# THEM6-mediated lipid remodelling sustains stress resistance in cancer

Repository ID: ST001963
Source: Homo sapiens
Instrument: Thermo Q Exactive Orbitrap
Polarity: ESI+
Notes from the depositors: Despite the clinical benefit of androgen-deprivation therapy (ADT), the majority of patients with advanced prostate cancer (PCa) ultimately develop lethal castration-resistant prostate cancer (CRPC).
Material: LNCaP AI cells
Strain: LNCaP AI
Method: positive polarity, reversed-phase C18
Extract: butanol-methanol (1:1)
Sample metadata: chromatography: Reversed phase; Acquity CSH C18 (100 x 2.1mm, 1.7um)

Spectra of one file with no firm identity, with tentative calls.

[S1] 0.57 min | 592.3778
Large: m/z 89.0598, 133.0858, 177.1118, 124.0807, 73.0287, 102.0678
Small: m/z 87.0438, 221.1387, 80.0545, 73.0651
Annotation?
Small ions: 133.0858 C6H13O3+, 89.0598 C4H9O2+, 87.0438 C4H7O2+, 73.0651 C4H9O+, 73.0287 C3H5O2+. Often a marker: 133.0858 (polyethylene glycol unit), 89.0598 (polyethylene glycol unit); isomers are possible. No confident formula. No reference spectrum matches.

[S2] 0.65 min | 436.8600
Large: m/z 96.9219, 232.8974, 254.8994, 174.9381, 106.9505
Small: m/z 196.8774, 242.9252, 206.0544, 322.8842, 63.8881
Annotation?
Reads as inorganic or metal-containing ion.

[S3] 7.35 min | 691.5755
Large: m/z 184.0733 [C5H15NO4P+]
Small: m/z 185.0768
Identity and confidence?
Likely the lipid SM 33:0;O2 (C38H79N2O6P, [M+H]+).
